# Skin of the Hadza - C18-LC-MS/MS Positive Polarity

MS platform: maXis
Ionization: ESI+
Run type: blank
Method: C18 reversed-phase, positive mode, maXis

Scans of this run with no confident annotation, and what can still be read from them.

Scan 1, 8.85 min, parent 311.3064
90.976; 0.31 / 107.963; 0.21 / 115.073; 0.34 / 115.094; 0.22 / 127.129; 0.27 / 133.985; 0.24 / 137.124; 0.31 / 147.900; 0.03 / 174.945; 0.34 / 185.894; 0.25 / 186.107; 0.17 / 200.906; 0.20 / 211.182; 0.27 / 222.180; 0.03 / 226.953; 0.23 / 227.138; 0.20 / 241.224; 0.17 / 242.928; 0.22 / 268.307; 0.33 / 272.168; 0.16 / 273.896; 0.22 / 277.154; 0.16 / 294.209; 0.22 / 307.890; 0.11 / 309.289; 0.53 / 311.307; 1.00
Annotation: Best ion formula, uncertain: C19H39N2O+. Much of the strong signal is not assigned to this ion.

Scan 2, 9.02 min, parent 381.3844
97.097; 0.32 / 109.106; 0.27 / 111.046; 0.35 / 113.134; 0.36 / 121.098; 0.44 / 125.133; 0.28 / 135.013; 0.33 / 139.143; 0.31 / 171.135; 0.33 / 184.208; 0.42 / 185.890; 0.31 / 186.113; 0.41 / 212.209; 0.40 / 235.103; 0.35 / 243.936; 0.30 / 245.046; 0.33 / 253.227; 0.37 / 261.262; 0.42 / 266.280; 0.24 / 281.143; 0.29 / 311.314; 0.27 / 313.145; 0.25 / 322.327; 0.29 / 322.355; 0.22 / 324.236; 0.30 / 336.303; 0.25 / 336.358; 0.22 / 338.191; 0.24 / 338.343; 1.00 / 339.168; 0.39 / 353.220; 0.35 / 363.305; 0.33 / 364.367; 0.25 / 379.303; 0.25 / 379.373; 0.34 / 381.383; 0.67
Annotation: Small ions: 125.133 C9H17+, 113.134 C8H17+.

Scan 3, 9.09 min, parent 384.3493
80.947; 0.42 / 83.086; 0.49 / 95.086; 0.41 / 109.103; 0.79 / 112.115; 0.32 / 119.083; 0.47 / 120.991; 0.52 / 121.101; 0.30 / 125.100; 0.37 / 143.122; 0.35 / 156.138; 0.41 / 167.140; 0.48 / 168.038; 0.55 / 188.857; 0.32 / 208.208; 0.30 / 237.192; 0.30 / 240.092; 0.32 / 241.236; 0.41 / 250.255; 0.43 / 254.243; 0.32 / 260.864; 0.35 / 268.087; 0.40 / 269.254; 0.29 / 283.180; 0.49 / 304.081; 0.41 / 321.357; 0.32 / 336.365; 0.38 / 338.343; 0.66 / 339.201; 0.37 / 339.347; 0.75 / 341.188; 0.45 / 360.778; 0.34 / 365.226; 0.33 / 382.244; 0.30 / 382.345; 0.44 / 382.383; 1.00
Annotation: Best ion formula, uncertain: C23H46NO3+. Much of the strong signal is not assigned to this ion.
